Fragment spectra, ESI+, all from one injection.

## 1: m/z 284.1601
big peaks (>30%) at m/z 149.1070 [C9H13N2+], 203.1164 [C12H15N2O+ (CH7NO3 lost)], 223.1436 [C12H19N2O2+ (CH3NO2 lost)].
mid-size peaks (5-30%) at m/z 120.0778, 135.0910 [C8H11N2+], 136.0732, 137.1072 [C8H13N2+], 147.0908 [C9H11N2+], 148.0985, 150.1097, 151.1208 [C9H15N2+], 153.0539 [C8H9O3+], 161.1065 [C10H13N2+], 162.1142, 175.1201, 177.1020 [C10H13N2O+], 177.1410, 180.0648 [C9H10NO3+], 180.1024 [C10H14NO2+], 191.1158 [C11H15N2O+ (C2H7NO3 lost)], 203.0800 [C11H11N2O2+ (C2H11NO2 lost)], 204.1178, 205.1336 [C12H17N2O+ (CH5NO3 lost)], 221.1286 [C12H17N2O2+ (CH5NO2 lost)], 223.1066 [C11H15N2O3+ (C2H7NO lost)], 224.0914 [C11H14NO4+ (C2H8N2 lost)], 224.1494, 231.1129 [C13H15N2O2+ (2 H2O + NH3 lost)], 239.1403 [C12H19N2O3+ (CH3NO lost)], 247.1535, 249.1241 [C13H17N2O3+ (H2O + NH3 lost)], 266.1445, 267.1330 [C13H19N2O4+ (NH3 lost)], 267.1718, 282.1958, 284.1610 [C13H22N3O4+ precursor].
ID: Ion formula probably C13H22N3O4+. This scan alone may not settle the call. (p = 0.87). Elutes at 43 s.

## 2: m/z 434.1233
big peaks (>30%) at m/z 159.0104 [C6H7O3S+], 163.0379 [C9H7O3+], 184.0416 [C8H10NO2S+], 185.0288 [C4H9O8+], 231.0426 [C8H11N2O4S+], 287.0699 [C11H15N2O5S+].
mid-size peaks (5-30%) at m/z 84.0451 [C4H6NO+], 114.0353 [C5H8NS+], 126.0550 [C6H8NO2+], 127.0386 [C6H7O3+], 129.0566, 130.0501 [C5H8NO3+], 131.0150 [C5H7O2S+], 142.0299, 143.0163 [C6H7O2S+], 144.0143 [CH6NO7+], 145.0579, 156.0474 [C7H10NOS+], 157.0379 [C9H5N2O+], 162.0217 [C5H8NO3S+], 164.0421, 167.0332 [C8H7O4+], 179.0483, 199.0688 [C8H11N2O4+], 202.0522 [C8H12NO3S+], 203.0453 [C10H7N2O3+], 204.0492 [C7H10NO6+], 232.0484, 235.1083, 251.1370 [C13H19N2O3+], 269.0608 [C7H13N2O9+], 305.0802 [C11H17N2O6S+], 359.0874 [C14H19N2O7S+ (C2H5NO2 lost)], 431.1875, 432.1764, 432.2133.
ID: C16H24N3O9S+; most likely C16H23N3O9S as [M+H]+. No structure assigned. Likely class: Carboxylic acids and derivatives. (p = 0.73). Elutes at 44 s.

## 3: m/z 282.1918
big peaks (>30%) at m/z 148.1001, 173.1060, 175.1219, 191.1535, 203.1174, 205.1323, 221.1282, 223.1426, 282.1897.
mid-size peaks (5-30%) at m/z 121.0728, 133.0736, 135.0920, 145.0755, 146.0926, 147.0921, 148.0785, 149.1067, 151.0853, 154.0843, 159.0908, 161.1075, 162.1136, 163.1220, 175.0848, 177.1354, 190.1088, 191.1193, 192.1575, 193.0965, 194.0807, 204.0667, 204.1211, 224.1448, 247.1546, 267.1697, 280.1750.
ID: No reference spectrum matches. Formula: undetermined. Neutral losses: H2O + NH3 to 247.1546. Elutes at 49 s.

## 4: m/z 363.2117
big peaks (>30%) at m/z 175.1220 [C11H15N2+], 304.1627, 363.2087 [C16H31N2O7+ precursor].
mid-size peaks (5-30%) at m/z 82.0648 [C5H8N+], 114.1012, 121.0646 [C8H9O+], 163.1127, 173.1086, 175.0881, 176.1241, 177.1367 [C11H17N2+], 187.0867 [C11H11N2O+], 196.1385, 199.0897, 203.0827, 217.0961, 217.1419 [C11H21O4+], 218.1248, 222.1104, 228.1213 [C11H18NO4+], 231.1075, 237.1150, 258.1112, 264.1310, 273.1228, 290.1451, 301.1672, 305.1701 [C13H25N2O6+ (C3H6O lost)], 318.1894 [C15H28NO6+ (CH3NO lost)], 319.1599, 343.1721, 344.1608, 346.1873 [C16H28NO7+ (NH3 lost)], 348.1312, 361.1874, 361.2112.
ID: Ion formula probably C16H31N2O7+. Another ion of the same compound would help confirm this. (p = 0.86). Elutes at 139 s.

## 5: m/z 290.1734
big peaks (>30%) at m/z 124.1112, 290.1734.
mid-size peaks (5-30%) at m/z 93.0698, 107.0490, 121.0632, 125.1152, 147.0427, 149.0226, 153.0166, 215.0690.
small peaks (<5%) at m/z 91.0530, 119.0479, 142.1207, 243.0636.
ID: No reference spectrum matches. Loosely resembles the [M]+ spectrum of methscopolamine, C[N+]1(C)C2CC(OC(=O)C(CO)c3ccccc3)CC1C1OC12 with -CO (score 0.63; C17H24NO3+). Tentative formulas, best first: C17H24NO3+ 0.66. Top candidate: [M+H]+ of C17H23NO3. If C17H24NO3+: fragments: 149.0226 C8H5O3+, 147.0427 C9H7O2+, 142.1207 C8H16NO+, 124.1112 C8H14N+, 121.0632 C8H9O+, 119.0479 C8H7O+, 107.0490 C7H7O+, 93.0698 C7H9+, 91.0530 C7H7+. Elutes at 166 s.

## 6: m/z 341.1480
big peaks (>30%) at m/z 323.1377 [C19H19N2O3+ (H2O lost)].
mid-size peaks (5-30%) at m/z 105.0683 [C8H9+], 120.0789 [C8H10N+], 134.0950 [C9H12N+], 136.0748 [C8H10NO+], 146.0584 [C9H8NO+], 147.0413, 149.1065 [C9H13N2+], 163.0830, 166.0857 [C9H12NO2+], 192.1004 [C11H14NO2+], 193.1305, 199.0892, 200.1057 [C13H14NO+], 202.0891, 203.0795 [C11H11N2O2+], 207.1485, 208.1349, 209.1261 [C11H17N2O2+], 210.0804, 210.1104 [C11H16NO3+], 212.1053 [C14H14NO+], 213.0996 [C13H13N2O+], 236.0962, 236.1189, 237.1004 [C15H13N2O+], 241.1172 [C11H17N2O4+], 253.0964 [C15H13N2O2+ (C4H8O2 lost)], 253.1343 [C16H17N2O+ (C3H4O3 lost)], 273.1217 [C15H17N2O3+ (C4H4O lost)], 295.1453 [C18H19N2O2+ (CH2O2 lost)], 322.1636, 324.1386, 325.1478, 339.1374, 339.1689.
ID: Ion formula probably C19H21N2O4+. (p = 0.80). Elutes at 184 s.

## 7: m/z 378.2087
big peaks (>30%) at m/z 273.1596 [C16H21N2O2+], 319.1633 [C17H23N2O4+ (CH5N3 lost)], 378.2105 [C18H28N5O4+ precursor].
mid-size peaks (5-30%) at m/z 110.0628, 114.1012 [C5H12N3+], 127.0375 [C6H7O3+], 132.0799 [C9H10N+], 135.0790 [C9H11O+], 136.0744 [C8H10NO+], 144.0788 [C10H10N+], 148.0761 [C9H10NO+], 148.1113 [C10H14N+], 160.0745 [C10H10NO+], 162.0951, 163.0502 [C8H7N2O2+], 176.1033 [C6H14N3O3+], 177.1033, 178.0831 [C5H12N3O4+], 188.0666 [C6H10N3O4+], 205.0954 [C11H13N2O2+], 221.1264 [C12H17N2O2+], 246.1125 [C14H16NO3+], 272.1727, 274.1566, 275.1749 [C16H23N2O2+], 277.1164 [C14H17N2O4+], 289.1498, 291.1691 [C16H23N2O3+ (C2H5N3O lost)], 298.1579, 315.1809 [C17H23N4O2+ (CH5NO2 lost)], 318.1816 [C17H24N3O3+ (CH4N2O lost)], 320.1671, 359.1967, 360.1907, 361.1852 [C18H25N4O4+ (NH3 lost)], 376.2276.
ID: Ion formula probably C18H28N5O4+. This scan alone may not settle the call. (p = 0.64). Elutes at 199 s.

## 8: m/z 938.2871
big peaks (>30%) at m/z 147.0422 [C9H7O2+], 275.0890 [C15H15O5+], 293.0987 [C15H17O6+].
mid-size peaks (5-30%) at m/z 121.0254, 139.0383 [C7H7O3+], 148.0447, 167.0333 [C8H7O4+], 177.0508, 213.0921 [C14H13O2+], 271.0593 [C15H11O5+], 276.0928, 294.1032, 301.0689 [C16H13O6+], 433.1087, 489.0956.
small peaks (<5%) at m/z 295.1050, 455.1556, 725.2042.
ID: C42H52NO23+; most likely C42H48O23 as [M+NH4]+. No structure assigned. (p = 0.89). Elutes at 219 s.
Ranked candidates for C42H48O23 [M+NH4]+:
  CC1OC(OCC2OC(OC3=Cc4c(cc(O)cc4OC4OC(CO)C(O)C(O)C4O)OC3c3cc(O)c(O)c(O)c3)C(O)C(O)C2O)C(O)C(O)C1OC(=O)C=Cc1ccc(O)cc1: 0.13
  CC1OC(OCC2OC(OC3=Cc4c(cc(O)cc4OC4OC(CO)C(O)C(O)C4O)OC3c3cc(O)c(O)c(O)c3)C(O)C(O)C2O)C(O)C(OC(=O)C=Cc2ccc(O)cc2)C1O: 0.04
  something else: 0.83

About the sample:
Sample origin: Solanum tuberosum
Mass spectrometer: maXis
Preparation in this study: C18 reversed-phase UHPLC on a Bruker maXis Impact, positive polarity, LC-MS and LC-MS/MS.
Sample: method: C18 RP-UHPLC, positive mode, maXis Impact
Study: Food potato 2018
Tags: Food, potato
Accession: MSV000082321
